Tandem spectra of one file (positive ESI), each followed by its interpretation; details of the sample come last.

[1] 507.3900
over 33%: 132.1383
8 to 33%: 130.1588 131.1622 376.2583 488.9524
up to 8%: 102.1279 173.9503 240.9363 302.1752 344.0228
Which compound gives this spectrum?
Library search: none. Formula: undetermined. Fragments with one fitting formula: 132.1383 C7H18NO+, 130.1588 C8H20N+. It comes off at 8.5 min.

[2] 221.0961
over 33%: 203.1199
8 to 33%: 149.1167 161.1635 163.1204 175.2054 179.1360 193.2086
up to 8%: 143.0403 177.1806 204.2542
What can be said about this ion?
Ion formula C16H13O+; adduct and structure open. A better scan would help confirm this. Much of the strong signal is not assigned to this ion. It comes off at 8.6 min.

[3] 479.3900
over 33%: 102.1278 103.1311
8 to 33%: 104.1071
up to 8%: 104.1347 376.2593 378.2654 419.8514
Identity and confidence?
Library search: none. Formula: undetermined. Fragments with one fitting formula: 104.1071 C5H14NO+, 102.1278 C6H16N+. Possible markers: 104.1071 (choline). It comes off at 8.9 min.

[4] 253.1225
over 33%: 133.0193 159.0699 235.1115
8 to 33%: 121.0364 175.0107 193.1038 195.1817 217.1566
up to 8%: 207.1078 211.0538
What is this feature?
Ion formula C17H17O2+; adduct and structure open. A better scan would help confirm this. Much of the strong signal is not assigned to this ion. It comes off at 9.3 min.

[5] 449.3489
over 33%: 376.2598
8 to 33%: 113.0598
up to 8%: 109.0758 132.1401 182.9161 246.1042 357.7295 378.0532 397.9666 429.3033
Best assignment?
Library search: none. Ranked ion formulas (unconfirmed): C25H45N4O3+ (score 0.23, explains 58%). It comes off at 9.3 min.

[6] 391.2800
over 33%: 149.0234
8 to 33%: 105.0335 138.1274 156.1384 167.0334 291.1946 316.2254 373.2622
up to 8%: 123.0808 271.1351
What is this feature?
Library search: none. Formula: undetermined. Fragments with one fitting formula: 138.1274 C9H16N+, 123.0808 C8H11O+. It comes off at 9.4 min.

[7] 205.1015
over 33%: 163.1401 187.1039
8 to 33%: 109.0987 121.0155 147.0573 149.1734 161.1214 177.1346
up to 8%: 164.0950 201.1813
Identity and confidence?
Tentative composition C16H13+. Another ion of the same compound would help confirm this. Much of the strong signal is not assigned to this ion. It comes off at 9.5 min.

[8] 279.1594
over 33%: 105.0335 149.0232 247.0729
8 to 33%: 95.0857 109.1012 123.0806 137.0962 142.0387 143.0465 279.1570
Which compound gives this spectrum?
Tentative composition C16H23O4+. (p = 0.52). It comes off at 9.5 min.
Fragment ions: 279.1570 C16H23O4+ (precursor); 149.0232 C8H5O3+; 137.0962 C9H13O+; 123.0806 C8H11O+; 109.1012 C8H13+; 105.0335 C7H5O+; 95.0857 C7H11+

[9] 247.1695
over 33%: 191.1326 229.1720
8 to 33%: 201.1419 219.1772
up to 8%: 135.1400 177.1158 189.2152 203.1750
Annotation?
Ion formula C16H23O2+; adduct and structure open. A better scan would help confirm this. Much of the strong signal is not assigned to this ion. It comes off at 9.6 min.

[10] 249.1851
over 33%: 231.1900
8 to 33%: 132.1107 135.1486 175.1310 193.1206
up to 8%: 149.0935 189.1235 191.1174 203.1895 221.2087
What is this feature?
Tentative composition C16H25O2+. A better scan would help confirm this. Much of the strong signal is not assigned to this ion. It comes off at 9.7 min.

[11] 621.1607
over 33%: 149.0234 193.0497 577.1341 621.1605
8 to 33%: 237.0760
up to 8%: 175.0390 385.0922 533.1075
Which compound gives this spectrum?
Tentative composition C32H29O13+. Another ion of the same compound would help confirm this. (p = 0.73). It comes off at 9.8 min.
Fragment ions: 621.1605 C32H29O13+ (precursor); 577.1341 C30H25O12+ (C2H4O lost); 533.1075 C28H21O11+ (C4H8O2 lost); 385.0922 C20H17O8+; 237.0760 C12H13O5+; 193.0497 C10H9O4+; 149.0234 C8H5O3+

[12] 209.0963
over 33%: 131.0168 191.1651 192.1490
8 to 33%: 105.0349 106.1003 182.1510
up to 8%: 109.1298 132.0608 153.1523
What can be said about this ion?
Ion formula C15H13O+; adduct and structure open. A better scan would help confirm this. It comes off at 9.9 min.

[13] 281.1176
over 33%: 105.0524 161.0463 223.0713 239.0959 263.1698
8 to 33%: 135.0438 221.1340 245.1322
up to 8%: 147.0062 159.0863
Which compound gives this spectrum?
Ion formula C18H17O3+; adduct and structure open. A better scan would help confirm this. Much of the strong signal is not assigned to this ion. It comes off at 10.0 min.

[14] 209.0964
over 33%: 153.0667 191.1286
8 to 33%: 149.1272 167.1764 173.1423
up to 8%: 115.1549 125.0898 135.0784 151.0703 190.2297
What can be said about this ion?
Ion formula C15H13O+; adduct and structure open. A better scan would help confirm this. Much of the strong signal is not assigned to this ion. It comes off at 10.1 min.

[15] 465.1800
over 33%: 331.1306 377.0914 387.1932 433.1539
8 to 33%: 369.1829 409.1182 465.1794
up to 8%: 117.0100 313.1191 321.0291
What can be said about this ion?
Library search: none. Formula: undetermined. Mass differences fit CH4O to 433.1539, C4H8 to 409.1182. It comes off at 10.1 min.

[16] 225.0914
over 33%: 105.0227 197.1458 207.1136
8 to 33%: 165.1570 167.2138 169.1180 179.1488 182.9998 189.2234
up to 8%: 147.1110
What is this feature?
Ion formula C15H13O2+; adduct and structure open. A better scan would help confirm this. Much of the strong signal is not assigned to this ion. It comes off at 10.1 min.

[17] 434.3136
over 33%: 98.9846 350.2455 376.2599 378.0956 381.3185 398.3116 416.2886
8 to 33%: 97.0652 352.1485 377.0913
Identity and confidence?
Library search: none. Formula: undetermined. Fragments with one fitting formula: 97.0652 C6H9O+. It comes off at 10.3 min.

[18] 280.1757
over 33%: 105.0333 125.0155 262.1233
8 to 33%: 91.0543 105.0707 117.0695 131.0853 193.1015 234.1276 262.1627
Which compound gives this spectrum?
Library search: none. Formula: undetermined. Fragments with one fitting formula: 105.0707 C8H9+. It comes off at 10.5 min.

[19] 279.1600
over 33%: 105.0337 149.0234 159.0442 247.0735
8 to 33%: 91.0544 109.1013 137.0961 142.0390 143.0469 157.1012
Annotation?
Tentative composition C16H23O4+. (p = 0.52). It comes off at 10.9 min.
Fragment ions: 157.1012 C12H13+; 149.0234 C8H5O3+; 137.0961 C9H13O+; 109.1013 C8H13+; 105.0337 C7H5O+; 91.0544 C7H7+

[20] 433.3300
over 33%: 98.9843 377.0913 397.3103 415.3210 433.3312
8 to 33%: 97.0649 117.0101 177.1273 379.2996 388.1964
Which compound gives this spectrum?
Tentative composition C27H45O4+. It comes off at 10.9 min.

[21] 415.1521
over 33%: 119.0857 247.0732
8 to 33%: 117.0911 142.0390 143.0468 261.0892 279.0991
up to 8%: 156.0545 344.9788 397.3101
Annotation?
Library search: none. Ranked ion formulas (unconfirmed): C19H28O8P+ (score 0.58, explains 80%); C24H24NaO5+ (score 0.16, explains 87%). If right, neutral C19H27O8P, [M+H]+. If C19H28O8P+: assigned ions: 279.0991 C11H20O6P+, 261.0892 C11H18O5P+, 247.0732 C10H16O5P+, 143.0468 C3H12O4P+, 119.0857 C9H11+, 117.0911 C6H13O2+. It comes off at 11.0 min.

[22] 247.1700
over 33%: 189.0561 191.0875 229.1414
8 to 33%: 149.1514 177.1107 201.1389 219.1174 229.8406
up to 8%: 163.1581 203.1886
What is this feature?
Ion formula C16H23O2+; adduct and structure open. A better scan would help confirm this. Much of the strong signal is not assigned to this ion. It comes off at 11.0 min.

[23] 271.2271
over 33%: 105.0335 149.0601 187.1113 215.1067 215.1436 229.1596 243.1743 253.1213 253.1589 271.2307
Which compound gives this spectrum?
Tentative composition C16H31O3+. Another ion of the same compound would help confirm this. It comes off at 11.2 min.

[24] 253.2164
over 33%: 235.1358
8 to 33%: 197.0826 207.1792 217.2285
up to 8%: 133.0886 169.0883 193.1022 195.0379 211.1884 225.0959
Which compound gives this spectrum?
Ion formula C16H29O2+; adduct and structure open. A better scan would help confirm this. Much of the strong signal is not assigned to this ion. It comes off at 11.4 min.

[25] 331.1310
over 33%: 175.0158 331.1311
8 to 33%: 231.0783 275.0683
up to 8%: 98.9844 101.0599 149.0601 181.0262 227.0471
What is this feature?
Tentative composition C15H24O6P+. (p = 0.50). It comes off at 11.6 min.
Fragment ions: 331.1311 C15H24O6P+ (precursor); 275.0683 C11H16O6P+ (C4H8 lost); 231.0783 C10H16O4P+; 227.0471 C10H12O4P+; 175.0158 C6H8O4P+; 101.0599 C5H9O2+
Chance of each structure for C15H23O6P [M+H]+: CCCCOP(=O)(OCC1(CO)COC1)Oc1ccccc1 (in silico) (0.15); other (0.85)

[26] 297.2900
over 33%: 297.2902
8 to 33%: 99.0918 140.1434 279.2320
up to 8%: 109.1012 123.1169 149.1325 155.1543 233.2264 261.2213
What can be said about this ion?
Likely formula C18H36N2O ([M+H]+, ion C18H37N2O+). (p = 0.84). It comes off at 11.6 min.
Fragment ions: 297.2902 C18H37N2O+ (precursor); 233.2264 C17H29+ (CH8N2O lost); 155.1543 C9H19N2+; 149.1325 C11H17+; 140.1434 C9H18N+; 123.1169 C9H15+; 109.1012 C8H13+; 99.0918 C5H11N2+
Chance of each structure for C18H36N2O [M+H]+: N-(2,2,6,6-tetramethylpiperidin-4-yl)nonanamide, CCCCCCCCC(=O)NC1CC(C)(C)NC(C)(C)C1 (0.16); CC1(C)CC(OC2CC(C)(C)NC(C)(C)C2)CC(C)(C)N1 (0.14); CC1(C)CCCC(C)(C)N1N1C(C)(C)CC(O)CC1(C)C (0.10); other (0.60)

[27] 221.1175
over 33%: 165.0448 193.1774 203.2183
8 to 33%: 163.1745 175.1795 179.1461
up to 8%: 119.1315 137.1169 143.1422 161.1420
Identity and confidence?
Ion formula C13H17O3+; adduct and structure open. A better scan would help confirm this. Much of the strong signal is not assigned to this ion. It comes off at 11.8 min.

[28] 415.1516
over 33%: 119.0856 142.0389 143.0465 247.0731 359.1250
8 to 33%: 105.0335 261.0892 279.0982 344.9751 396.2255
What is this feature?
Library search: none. Ranked ion formulas (unconfirmed): C24H24NaO5+ (score 0.18, explains 84%). Fragments with one fitting formula: 119.0856 C9H11+. It comes off at 12.0 min.

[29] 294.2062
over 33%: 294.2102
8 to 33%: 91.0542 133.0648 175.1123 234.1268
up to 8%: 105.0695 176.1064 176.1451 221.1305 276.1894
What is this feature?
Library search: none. Ranked ion formulas (unconfirmed): C17H28NO3+ (score 0.51, explains 38%). If right, neutral C17H27NO3, [M+H]+. If C17H28NO3+: assigned ions: 176.1064 C11H14NO+, 175.1123 C12H15O+, 133.0648 C9H9O+, 105.0695 C8H9+, 91.0542 C7H7+. It comes off at 12.0 min.

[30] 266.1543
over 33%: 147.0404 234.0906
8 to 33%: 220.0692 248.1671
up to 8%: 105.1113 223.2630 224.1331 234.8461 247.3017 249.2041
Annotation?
Ion formula C18H20NO+; adduct and structure open. A better scan would help confirm this. Much of the strong signal is not assigned to this ion. It comes off at 12.7 min.

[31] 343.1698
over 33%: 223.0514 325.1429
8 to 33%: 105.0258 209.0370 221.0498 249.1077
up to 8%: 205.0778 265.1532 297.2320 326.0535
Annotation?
Tentative composition C24H23O2+. A better scan would help confirm this. Much of the strong signal is not assigned to this ion. It comes off at 12.7 min.

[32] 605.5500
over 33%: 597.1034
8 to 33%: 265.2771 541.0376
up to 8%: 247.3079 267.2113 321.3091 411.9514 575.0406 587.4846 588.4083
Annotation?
Ion formula C39H73O4+; adduct and structure open. A better scan would help confirm this. Much of the strong signal is not assigned to this ion. It comes off at 13.1 min.

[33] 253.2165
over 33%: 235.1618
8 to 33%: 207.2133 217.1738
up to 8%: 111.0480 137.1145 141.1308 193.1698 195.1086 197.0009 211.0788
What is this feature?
Ion formula C16H29O2+; adduct and structure open. A better scan would help confirm this. Much of the strong signal is not assigned to this ion. It comes off at 13.3 min.

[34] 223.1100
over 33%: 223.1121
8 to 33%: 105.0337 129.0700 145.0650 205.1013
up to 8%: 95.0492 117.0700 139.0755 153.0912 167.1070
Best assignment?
Likely formula C16H14O ([M+H]+, ion C16H15O+). (p = 0.85). It comes off at 13.3 min.
Fragment ions: 223.1121 C16H15O+ (precursor); 205.1013 C16H13+ (H2O lost); 145.0650 C10H9O+ (C6H6 lost); 129.0700 C10H9+ (C6H6O lost); 117.0700 C9H9+; 105.0337 C7H5O+; 95.0492 C6H7O+
Chance of each structure for C16H14O [M+H]+: Dypnone, CC(=CC(=O)c1ccccc1)c1ccccc1 (0.07); 3-(4-methylphenyl)-1-phenylprop-2-en-1-one, Cc1ccc(C=CC(=O)c2ccccc2)cc1 (0.07); 3-cyclohepta-1,3,6-trien-1-yl-1-phenylprop-2-en-1-one, O=C(C=CC1=CC=CCC=C1)c1ccccc1 (0.07); 3-cyclohepta-1,4,6-trien-1-yl-1-phenylprop-2-en-1-one, O=C(C=CC1=CCC=CC=C1)c1ccccc1 (0.03); other (0.76)

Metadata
Organism: Homo sapiens
Instrument: LTQ Orbitrap Velos
Time: 12 h
Material: primary human airway epithelial cells
Method: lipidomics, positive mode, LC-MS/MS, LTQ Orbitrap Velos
Extract: MPLEx chloroform/methanol, lipid phase
Treatment: icMERS-CoV infection
Study: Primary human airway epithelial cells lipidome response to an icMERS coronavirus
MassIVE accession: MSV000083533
